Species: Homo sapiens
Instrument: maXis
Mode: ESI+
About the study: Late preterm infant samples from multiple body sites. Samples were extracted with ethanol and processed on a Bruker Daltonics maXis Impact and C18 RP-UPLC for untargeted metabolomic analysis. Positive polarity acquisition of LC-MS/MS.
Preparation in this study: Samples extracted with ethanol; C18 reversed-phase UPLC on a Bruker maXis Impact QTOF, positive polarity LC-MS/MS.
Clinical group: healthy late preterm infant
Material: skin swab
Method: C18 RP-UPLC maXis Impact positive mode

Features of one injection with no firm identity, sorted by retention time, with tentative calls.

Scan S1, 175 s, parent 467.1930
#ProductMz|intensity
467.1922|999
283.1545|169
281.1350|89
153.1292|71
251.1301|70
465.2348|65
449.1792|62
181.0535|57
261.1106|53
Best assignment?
Likely dihydrophaseic acid 4-O-glucoside, CC(C=CC1(O)C2(C)COC1(C)CC(OC1OC(CO)C(O)C(O)C1O)C2)=CC(=O)O or a close isomer (C21H32O10, [M+Na]+). Likely class: Prenol lipids. Another ion of the same compound would help confirm this. Confidence 0.72.
Assigned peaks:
  153.1292 = C10H17O+
  251.1301 = C14H19O4+
  281.1350 = C13H22NaO5+
  449.1792 = C21H30NaO9+
  467.1922 = C21H32NaO10+ (precursor)

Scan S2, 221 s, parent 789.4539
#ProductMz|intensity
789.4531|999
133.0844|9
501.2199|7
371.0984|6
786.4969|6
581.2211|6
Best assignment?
[M+Na]+ of C34H70O18; best candidate, uncertain: HO-PEG17-OH, OCCOCCOCCOCCOCCOCCOCCOCCOCCOCCOCCOCCOCCOCCOCCOCCOCCO. This scan alone may not settle the call. Confidence 0.64.
Possible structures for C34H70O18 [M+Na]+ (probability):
  HO-PEG17-OH, OCCOCCOCCOCCOCCOCCOCCOCCOCCOCCOCCOCCOCCOCCOCCOCCOCCO 0.64
  not listed 0.36
Assigned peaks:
  133.0844 = C6H13O3+
  501.2199 = C18H38NaO14+
  789.4531 = C34H70NaO18+ (precursor)

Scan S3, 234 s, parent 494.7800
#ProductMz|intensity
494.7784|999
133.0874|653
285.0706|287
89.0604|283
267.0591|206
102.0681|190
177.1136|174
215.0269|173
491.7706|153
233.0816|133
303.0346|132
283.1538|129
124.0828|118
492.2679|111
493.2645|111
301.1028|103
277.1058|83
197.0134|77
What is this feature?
Low-mass fragments fit 89.0604 C4H9O2+. Possible markers: 89.0604 (polyethylene glycol unit).

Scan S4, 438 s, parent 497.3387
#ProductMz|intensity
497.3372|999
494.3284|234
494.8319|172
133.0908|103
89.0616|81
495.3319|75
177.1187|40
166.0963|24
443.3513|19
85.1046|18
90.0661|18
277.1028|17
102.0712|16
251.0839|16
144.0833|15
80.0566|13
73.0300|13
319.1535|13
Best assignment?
Low-mass fragments fit 89.0616 C4H9O2+, 73.0300 C3H5O2+. Possible markers: 89.0616 (polyethylene glycol unit).

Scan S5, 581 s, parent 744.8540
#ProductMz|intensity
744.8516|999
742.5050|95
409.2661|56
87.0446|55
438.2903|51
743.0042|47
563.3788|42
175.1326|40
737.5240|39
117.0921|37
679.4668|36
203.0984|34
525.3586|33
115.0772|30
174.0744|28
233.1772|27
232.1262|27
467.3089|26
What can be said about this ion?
Low-mass fragments fit 115.0772 C6H11O2+, 87.0446 C4H7O2+.

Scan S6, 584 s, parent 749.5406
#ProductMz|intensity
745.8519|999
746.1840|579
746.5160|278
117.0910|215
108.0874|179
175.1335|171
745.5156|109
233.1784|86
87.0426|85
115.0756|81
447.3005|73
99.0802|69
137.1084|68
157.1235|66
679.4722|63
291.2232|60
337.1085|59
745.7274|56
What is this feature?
Low-mass fragments fit 137.1084 C8H13N2+, 87.0426 C4H7O2+.

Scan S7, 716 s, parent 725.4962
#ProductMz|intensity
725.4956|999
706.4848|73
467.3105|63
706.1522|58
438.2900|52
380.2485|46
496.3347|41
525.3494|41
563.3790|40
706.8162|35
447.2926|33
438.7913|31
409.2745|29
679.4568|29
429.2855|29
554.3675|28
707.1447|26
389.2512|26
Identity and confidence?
Neutral losses: C2H6O to 679.4568.

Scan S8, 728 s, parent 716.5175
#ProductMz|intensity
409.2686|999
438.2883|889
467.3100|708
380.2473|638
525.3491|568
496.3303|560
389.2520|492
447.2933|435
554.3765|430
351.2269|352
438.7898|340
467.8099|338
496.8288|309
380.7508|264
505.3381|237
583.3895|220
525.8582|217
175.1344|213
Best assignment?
Tentative composition C35H74NO13+. The call may need more than this one scan. Confidence 0.61.
Assigned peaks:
  175.1344 = C9H19O3+
  380.2473 = C21H34NO5+
